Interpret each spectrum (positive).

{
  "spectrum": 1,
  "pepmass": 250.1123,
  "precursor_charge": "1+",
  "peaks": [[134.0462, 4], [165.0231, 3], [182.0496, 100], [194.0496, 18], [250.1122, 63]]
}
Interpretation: [M+H]+ of C11H15N5S; best candidate, uncertain: N-(3-methylbut-2-enyl)-2-methylsulfanyl-7H-purin-6-amine, CSc1nc(NCC=C(C)C)c2[nH]cnc2n1. Estimated probability 0.61. It comes off at 3.6 min.
Structure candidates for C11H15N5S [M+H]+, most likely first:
- 61% N-(3-methylbut-2-enyl)-2-methylsulfanyl-7H-purin-6-amine, CSc1nc(NCC=C(C)C)c2[nH]cnc2n1
- 39% other
Fragment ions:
- 250.1122: C11H16N5S+ (precursor)
- 194.0496: C7H8N5S+
- 182.0496: C6H8N5S+
- 134.0462: C5H4N5+

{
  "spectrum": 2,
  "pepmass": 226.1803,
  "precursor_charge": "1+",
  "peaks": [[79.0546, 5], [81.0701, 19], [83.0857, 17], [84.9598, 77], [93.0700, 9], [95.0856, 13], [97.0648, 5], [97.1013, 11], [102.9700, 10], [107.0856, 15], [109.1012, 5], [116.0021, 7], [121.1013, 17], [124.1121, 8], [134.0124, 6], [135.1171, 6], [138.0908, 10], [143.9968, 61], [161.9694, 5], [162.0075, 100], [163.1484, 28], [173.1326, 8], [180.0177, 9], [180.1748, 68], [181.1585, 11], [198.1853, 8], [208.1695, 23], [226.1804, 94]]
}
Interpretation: Ion formula probably C13H24NO2+. It comes off at 3.7 min.

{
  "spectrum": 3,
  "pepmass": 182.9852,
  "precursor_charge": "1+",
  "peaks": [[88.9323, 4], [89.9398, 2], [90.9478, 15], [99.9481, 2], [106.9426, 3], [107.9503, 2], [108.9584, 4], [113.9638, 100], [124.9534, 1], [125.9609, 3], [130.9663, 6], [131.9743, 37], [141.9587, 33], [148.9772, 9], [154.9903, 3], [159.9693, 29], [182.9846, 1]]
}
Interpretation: Likely inorganic or metal-containing ion. Estimated probability 0.80. It comes off at 3.8 min.

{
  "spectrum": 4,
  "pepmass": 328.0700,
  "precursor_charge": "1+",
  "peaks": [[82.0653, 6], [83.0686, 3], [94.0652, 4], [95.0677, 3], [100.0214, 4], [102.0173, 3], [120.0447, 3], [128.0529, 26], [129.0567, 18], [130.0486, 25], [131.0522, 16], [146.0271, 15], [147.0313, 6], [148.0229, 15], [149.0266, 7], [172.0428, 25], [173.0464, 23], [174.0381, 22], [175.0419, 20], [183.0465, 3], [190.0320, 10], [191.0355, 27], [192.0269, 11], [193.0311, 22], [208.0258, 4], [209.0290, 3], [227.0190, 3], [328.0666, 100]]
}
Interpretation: Small ions: 94.0652 C6H8N+, 82.0653 C5H8N+. It comes off at 3.8 min.

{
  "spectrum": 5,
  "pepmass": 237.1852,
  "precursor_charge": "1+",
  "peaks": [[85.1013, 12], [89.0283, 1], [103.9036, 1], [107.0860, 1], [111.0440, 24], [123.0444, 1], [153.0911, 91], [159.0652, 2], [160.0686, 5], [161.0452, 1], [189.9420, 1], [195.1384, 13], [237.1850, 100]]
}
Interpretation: [M+H]+ of C15H24O2; probably CCCCCCc1c(O)cc(CCC)cc1O or a near isomer. Estimated probability 0.75. It comes off at 3.8 min.
Structure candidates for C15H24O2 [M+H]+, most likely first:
- 46% CCCCCCc1c(O)cc(CCC)cc1O
- 54% other
Fragment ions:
- 237.1850: C15H25O2+ (precursor)
- 195.1384: C12H19O2+
- 153.0911: C9H13O2+
- 111.0440: C6H7O2+
- 85.1013: C6H13+

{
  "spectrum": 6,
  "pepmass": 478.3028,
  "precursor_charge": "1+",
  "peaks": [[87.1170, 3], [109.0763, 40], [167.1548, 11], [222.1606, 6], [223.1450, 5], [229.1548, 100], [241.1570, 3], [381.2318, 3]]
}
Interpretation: Small ions: 167.1548 C10H19N2+, 109.0763 C6H9N2+. Ranked ion formulas (unconfirmed): C24H40N5O5+ 0.08. It comes off at 3.8 min.

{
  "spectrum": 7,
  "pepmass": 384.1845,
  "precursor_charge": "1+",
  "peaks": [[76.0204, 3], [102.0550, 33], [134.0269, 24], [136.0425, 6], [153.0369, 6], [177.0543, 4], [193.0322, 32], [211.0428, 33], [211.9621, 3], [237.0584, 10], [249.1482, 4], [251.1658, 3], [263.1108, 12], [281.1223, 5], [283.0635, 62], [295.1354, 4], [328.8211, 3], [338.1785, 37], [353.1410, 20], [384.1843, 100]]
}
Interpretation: Ion formula probably C19H30NO5S+. Estimated probability 0.65. It comes off at 3.9 min.
Fragment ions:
- 384.1843: C19H30NO5S+ (precursor)
- 353.1410: C18H25O5S+
- 338.1785: C18H28NO3S+
- 295.1354: C16H23O3S+
- 283.0635: C13H15O5S+
- 263.1108: C15H19O2S+
- 249.1482: C15H21O3+
- 237.0584: C12H13O3S+
- 211.0428: C10H11O3S+
- 193.0322: C10H9O2S+
- 177.0543: C10H9O3+
- 153.0369: C8H9OS+
- 136.0425: C4H10NO2S+
- 134.0269: C4H8NO2S+
- 102.0550: C4H8NO2+

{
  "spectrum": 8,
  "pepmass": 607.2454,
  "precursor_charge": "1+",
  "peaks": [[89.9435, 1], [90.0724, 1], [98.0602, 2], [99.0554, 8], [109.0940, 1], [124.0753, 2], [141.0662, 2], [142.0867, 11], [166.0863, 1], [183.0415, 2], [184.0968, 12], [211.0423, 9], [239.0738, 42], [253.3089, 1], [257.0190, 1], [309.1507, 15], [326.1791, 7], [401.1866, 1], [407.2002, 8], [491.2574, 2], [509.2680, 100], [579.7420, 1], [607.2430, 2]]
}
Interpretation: Neutral losses: H3PO4 to 509.2680. Small ions: 142.0867 C7H12NO2+, 99.0554 C4H7N2O+. It comes off at 4.3 min.

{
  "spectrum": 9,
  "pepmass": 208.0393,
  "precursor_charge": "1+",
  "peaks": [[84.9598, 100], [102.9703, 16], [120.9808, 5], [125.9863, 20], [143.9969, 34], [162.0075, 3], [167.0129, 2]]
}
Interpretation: Probably not a sample metabolite as such: calcium adduct ion, CaC7H10N3O2+. Estimated probability 0.80. It comes off at 4.4 min.

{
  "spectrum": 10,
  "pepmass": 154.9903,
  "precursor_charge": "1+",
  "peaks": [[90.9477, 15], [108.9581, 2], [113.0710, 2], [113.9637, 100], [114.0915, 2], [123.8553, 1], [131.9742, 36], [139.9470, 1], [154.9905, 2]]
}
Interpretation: Likely inorganic or metal-containing ion. Estimated probability 0.80. It comes off at 4.8 min.

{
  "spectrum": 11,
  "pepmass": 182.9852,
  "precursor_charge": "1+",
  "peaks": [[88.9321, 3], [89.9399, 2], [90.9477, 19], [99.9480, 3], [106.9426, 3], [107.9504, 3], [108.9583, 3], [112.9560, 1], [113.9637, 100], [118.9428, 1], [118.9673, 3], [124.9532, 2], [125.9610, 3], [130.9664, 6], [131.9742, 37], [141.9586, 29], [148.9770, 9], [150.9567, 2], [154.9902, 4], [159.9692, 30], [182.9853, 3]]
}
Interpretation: Likely inorganic or metal-containing ion. Estimated probability 0.80. It comes off at 5.0 min.

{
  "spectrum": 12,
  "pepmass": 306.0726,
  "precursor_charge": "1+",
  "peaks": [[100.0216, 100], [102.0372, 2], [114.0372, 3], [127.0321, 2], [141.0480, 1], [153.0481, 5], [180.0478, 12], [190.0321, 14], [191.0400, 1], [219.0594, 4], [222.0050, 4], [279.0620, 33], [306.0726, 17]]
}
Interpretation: Likely formula C14H15N3OS2 ([M+H]+, ion C14H16N3OS2+). Estimated probability 0.74. It comes off at 5.0 min.
Structure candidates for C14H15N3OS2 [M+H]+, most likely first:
- 16% CN1C(C#N)CSC1C1CSC(c2ccccc2O)=N1 (in silico)
- 84% other
Fragment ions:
- 306.0726: C14H16N3OS2+ (precursor)
- 279.0620: C13H15N2OS2+
- 222.0050: C10H8NOS2+
- 190.0321: C10H8NOS+
- 180.0478: C9H10NOS+
- 153.0481: C7H9N2S+
- 100.0216: C4H6NS+

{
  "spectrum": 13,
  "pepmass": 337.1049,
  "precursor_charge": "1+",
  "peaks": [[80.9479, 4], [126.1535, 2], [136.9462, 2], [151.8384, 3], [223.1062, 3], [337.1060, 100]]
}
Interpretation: Ion formula C18H18NaO5+; adduct and structure open. This ion alone may not settle the call. It comes off at 5.0 min.

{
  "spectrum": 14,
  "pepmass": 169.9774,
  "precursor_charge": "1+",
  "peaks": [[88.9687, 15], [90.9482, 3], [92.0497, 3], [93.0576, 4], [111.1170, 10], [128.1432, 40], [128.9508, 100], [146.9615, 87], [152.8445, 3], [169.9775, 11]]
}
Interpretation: Likely inorganic or metal-containing ion. Estimated probability 0.80. It comes off at 5.0 min.

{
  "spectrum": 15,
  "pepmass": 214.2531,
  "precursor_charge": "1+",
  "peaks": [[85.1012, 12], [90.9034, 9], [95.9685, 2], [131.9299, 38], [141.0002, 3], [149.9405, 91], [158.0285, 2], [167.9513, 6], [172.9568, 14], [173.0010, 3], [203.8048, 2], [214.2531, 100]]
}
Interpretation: Ion formula probably C14H32N+. Much of the strong signal is not assigned to this ion. It comes off at 5.1 min.

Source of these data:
Listed for the study as a whole: Pseudomonas, Bacillus
MS platform: Q Exactive
Medium: LB agar
Time: 96 h
Title: Pseud Bac timecourse 2
